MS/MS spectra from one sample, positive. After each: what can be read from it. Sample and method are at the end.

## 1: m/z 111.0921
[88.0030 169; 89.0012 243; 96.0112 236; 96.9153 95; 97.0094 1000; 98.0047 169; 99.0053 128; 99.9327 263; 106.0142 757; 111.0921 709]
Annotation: Tentative composition C6H11N2+. A better scan would help confirm this. Some main peaks are unassigned, so the spectrum may be mixed. Retention 570 s.

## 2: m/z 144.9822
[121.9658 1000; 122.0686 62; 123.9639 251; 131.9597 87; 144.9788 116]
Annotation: Likely inorganic or metal-containing ion. Retention 523 s.

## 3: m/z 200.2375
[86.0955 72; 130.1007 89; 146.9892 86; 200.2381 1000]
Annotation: Tentative composition C13H30N+. Retention 564 s.

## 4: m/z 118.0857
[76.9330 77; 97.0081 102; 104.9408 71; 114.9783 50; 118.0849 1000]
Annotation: Tentative composition C5H12NO2+. Retention 518 s.

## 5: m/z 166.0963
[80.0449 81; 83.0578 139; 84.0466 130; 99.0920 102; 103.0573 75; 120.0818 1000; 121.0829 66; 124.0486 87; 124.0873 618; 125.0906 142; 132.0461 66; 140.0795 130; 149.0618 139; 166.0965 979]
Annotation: The ion is C8H12N3O+. A better scan would help confirm this. Retention 544 s.

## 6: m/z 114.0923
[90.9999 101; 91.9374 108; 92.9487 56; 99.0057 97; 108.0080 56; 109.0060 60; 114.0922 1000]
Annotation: The ion is C6H12NO+. A better scan would help confirm this. Retention 533 s.

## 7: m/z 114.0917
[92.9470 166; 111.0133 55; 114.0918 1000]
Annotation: The ion is C6H12NO+. Retention 538 s.

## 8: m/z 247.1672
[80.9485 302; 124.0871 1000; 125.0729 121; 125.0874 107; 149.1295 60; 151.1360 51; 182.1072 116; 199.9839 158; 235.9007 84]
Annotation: The ion is C12H19N6+. A better scan would help confirm this. Retention 519 s.
Peak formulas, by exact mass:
- 124.0871 = C6H10N3+

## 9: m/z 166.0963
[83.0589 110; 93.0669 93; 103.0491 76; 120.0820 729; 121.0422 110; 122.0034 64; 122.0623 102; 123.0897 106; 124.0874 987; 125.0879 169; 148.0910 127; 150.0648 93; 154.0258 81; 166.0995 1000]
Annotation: Precursor loses HNCO to 123.0897. Tentative formulas, best first: C8H12N3O+ (46% of fragment height). Retention 480 s.

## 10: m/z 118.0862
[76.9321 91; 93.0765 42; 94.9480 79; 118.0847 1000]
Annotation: Tentative composition C5H12NO2+. Retention 485 s.

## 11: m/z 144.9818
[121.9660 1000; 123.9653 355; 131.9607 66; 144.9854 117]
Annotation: Likely inorganic or metal-containing ion. Retention 556 s.

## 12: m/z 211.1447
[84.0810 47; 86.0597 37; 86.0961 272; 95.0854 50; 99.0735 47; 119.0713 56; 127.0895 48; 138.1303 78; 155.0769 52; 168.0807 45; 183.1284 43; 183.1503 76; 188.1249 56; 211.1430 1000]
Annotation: Likely formula C11H18N2O2 ([M+H]+, ion C11H19N2O2+). Likely class: Carboxylic acids and derivatives. Retention 502 s.
Peak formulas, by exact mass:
- 211.1430 = C11H19N2O2+ precursor
- 183.1503 = C10H19N2O+ (loss of CO)
- 95.0854 = C7H11+
- 86.0961 = C5H12N+
- 86.0597 = C4H8NO+
- 84.0810 = C5H10N+
Possible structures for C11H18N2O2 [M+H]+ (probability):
- 16% Cyclo(proline-leucine), CC(C)CC1NC(=O)C2CCCN2C1=O
- 84% other

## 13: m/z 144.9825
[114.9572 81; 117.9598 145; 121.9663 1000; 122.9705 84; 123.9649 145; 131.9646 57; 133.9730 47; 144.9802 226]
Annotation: Tentative composition C5H2N2NaS+. A better scan would help confirm this. Some main peaks are unassigned, so the spectrum may be mixed. Retention 491 s.

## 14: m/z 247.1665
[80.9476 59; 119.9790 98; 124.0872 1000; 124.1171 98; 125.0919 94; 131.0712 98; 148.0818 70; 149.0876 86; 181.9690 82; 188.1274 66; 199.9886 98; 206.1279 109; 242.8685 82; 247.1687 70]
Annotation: Tentative composition C12H19N6+. A better scan would help confirm this. Retention 559 s.
Peak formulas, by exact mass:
- 247.1687 = C12H19N6+ precursor
- 124.0872 = C6H10N3+

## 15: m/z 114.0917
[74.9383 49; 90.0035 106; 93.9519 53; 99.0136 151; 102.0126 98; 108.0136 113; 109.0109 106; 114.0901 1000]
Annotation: Tentative composition C6H12NO+. Retention 495 s.

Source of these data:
Study organism: Escherichia coli
Mass spectrometer: maXis 4G
Medium: tryptic soy broth
Extract: solid-phase extraction, methanol eluate
Material: culture supernatant
Study: AMG Bloom Attack
